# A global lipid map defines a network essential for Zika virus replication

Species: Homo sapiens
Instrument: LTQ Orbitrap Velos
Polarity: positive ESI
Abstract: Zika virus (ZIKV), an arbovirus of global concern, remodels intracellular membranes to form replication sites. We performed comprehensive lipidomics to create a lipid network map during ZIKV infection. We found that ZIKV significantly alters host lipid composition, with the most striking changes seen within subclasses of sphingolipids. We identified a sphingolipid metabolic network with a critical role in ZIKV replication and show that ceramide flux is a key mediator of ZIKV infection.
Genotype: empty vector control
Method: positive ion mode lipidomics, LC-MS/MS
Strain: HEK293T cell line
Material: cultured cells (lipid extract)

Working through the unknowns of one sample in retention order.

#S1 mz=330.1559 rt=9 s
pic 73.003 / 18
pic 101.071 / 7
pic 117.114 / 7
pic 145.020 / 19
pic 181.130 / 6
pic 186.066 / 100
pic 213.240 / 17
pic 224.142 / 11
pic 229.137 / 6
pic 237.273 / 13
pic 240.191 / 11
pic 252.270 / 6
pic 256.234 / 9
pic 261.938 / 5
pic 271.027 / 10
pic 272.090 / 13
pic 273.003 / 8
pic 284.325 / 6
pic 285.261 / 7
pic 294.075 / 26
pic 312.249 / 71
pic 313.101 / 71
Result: By mass alone: 117.114 C4H13N4+, 101.071 C4H9N2O+.

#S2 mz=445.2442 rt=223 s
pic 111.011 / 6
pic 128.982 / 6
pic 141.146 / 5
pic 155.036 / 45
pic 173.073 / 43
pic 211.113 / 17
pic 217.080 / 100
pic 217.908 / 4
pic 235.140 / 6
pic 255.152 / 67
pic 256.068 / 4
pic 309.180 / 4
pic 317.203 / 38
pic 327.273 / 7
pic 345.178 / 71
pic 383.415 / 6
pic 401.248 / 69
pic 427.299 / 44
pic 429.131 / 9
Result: Best ion formula, uncertain: C22H37O9+. Another ion of the same compound would help confirm this. Much of the strong signal is not assigned to this ion.

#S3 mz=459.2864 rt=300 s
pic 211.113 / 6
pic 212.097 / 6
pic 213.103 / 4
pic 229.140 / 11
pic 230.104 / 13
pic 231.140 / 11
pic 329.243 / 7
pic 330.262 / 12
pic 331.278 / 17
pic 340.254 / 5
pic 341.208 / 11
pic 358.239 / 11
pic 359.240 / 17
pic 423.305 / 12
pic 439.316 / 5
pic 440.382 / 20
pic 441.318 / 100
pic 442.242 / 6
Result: Best ion formula, uncertain: C24H41O8+. The selected precursor is its M+2 isotope peak.

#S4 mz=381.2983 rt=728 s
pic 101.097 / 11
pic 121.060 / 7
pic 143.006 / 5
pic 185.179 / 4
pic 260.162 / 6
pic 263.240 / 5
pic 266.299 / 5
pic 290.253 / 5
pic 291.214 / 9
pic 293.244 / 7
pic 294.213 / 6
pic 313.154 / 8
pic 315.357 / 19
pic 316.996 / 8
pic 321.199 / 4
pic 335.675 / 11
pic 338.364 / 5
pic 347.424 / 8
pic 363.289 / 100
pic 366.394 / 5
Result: Mass differences fit H2O to 363.289. By mass alone: 101.097 C6H13O+.

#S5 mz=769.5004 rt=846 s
pic 120.966 / 51
pic 195.004 / 9 C3H9NaO6P+
pic 311.259 / 99 C19H35O3+
pic 333.242 / 12 C19H34NaO3+
pic 339.291 / 100 C21H39O3+
pic 361.273 / 11 C21H38NaO3+
pic 431.219 / 71 C19H37NaO7P+
pic 459.250 / 63 C21H41NaO7P+
Result: Best ion formula, uncertain: C40H75NaO10P+. Class: Glycerophospholipids. Estimated probability 0.69.

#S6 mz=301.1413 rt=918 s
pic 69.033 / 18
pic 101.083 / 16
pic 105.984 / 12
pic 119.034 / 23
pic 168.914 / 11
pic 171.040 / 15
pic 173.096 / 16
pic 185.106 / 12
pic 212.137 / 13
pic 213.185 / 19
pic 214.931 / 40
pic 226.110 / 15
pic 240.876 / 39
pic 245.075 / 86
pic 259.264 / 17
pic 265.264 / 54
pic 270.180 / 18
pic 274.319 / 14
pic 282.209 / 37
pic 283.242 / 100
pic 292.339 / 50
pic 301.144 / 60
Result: Best ion formula, uncertain: C16H22NaO4+.

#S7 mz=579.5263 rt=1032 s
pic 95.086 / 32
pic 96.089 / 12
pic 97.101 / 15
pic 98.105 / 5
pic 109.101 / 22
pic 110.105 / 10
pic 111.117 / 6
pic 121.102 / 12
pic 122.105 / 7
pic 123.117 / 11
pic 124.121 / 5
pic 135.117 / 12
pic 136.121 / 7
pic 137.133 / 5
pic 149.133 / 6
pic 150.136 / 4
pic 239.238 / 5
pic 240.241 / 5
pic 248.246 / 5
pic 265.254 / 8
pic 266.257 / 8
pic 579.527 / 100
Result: Best ion formula, uncertain: C37H69O4+.

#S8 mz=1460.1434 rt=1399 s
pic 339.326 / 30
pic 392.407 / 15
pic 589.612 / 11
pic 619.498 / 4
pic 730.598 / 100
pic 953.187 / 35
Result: Composition C82H161N2O14P2+; not identified further. Another ion of the same compound would help confirm this. Much of the strong signal is not assigned to this ion.

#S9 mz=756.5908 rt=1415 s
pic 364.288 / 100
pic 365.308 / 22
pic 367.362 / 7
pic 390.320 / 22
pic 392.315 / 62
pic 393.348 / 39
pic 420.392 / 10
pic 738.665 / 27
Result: Best ion formula, uncertain: C43H83NO7P+. A better scan would help confirm this.

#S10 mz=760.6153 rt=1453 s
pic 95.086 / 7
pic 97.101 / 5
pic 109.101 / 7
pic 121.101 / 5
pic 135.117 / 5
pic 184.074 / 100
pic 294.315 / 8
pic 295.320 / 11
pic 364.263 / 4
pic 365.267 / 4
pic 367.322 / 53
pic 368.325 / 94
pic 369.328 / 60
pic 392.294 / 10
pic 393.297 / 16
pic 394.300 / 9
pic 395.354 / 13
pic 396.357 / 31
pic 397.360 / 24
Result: By mass alone: 109.101 C8H13+, 97.101 C7H13+, 95.086 C7H11+.

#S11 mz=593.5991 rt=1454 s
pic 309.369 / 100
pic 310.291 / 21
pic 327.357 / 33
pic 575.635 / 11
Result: Composition C38H77N2O2+; not identified further. A better scan would help confirm this. Much of the strong signal is not assigned to this ion.

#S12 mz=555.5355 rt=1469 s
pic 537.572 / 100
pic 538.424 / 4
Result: Reads as inorganic or metal-containing ion. Estimated probability 0.65.

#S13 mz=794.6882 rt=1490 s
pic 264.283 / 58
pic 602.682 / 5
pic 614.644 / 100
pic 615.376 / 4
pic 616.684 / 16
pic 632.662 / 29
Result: Composition C48H92NO7+; not identified further. A better scan would help confirm this.

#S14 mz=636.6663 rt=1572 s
pic 268.301 / 100 C18H38N+
pic 286.311 / 12 C18H40NO+
pic 368.390 / 31 C24H50NO+
pic 618.657 / 39 C42H84NO+ (loss of H2O)
Result: Tentatively N-[(2S,3R)-3-hydroxyoctadecan-2-yl]tetracosanamide, CCCCCCCCCCCCCCCCCCCCCCCC(=O)NC(C)C(O)CCCCCCCCCCCCCCC or a related isomer (C42H85NO2, [M+H]+). Estimated probability 0.53.
Chance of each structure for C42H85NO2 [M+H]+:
N-[(2S,3R)-3-hydroxyoctadecan-2-yl]tetracosanamide, CCCCCCCCCCCCCCCCCCCCCCCC(=O)NC(C)C(O)CCCCCCCCCCCCCCC 0.53
N-(1-hydroxyoctadecan-2-yl)tetracosanamide, CCCCCCCCCCCCCCCCCCCCCCCC(=O)NC(CO)CCCCCCCCCCCCCCCC 0.05
other 0.42

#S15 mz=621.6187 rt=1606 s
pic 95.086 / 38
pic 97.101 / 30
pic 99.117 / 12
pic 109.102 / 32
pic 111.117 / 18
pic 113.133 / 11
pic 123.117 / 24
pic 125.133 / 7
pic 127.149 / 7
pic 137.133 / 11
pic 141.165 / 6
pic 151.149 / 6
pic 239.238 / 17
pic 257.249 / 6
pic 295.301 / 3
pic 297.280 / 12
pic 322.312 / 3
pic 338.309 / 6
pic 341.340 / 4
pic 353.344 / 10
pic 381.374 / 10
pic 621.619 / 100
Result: Tentative formulas, best first: C41H81O3+ 0.83. The first would be C41H80O3 as [M+H]+. If C41H81O3+: peaks explained: 381.374 C25H49O2+, 353.344 C23H45O2+, 297.280 C19H37O2+, 295.301 C20H39O+, 257.249 C16H33O2+, 239.238 C16H31O+, 151.149 C11H19+, 141.165 C10H21+, 137.133 C10H17+, 127.149 C9H19+, 125.133 C9H17+, 123.117 C9H15+, 113.133 C8H17+, 111.117 C8H15+, 109.102 C8H13+, 99.117 C7H15+, 97.101 C7H13+, 95.086 C7H11+.
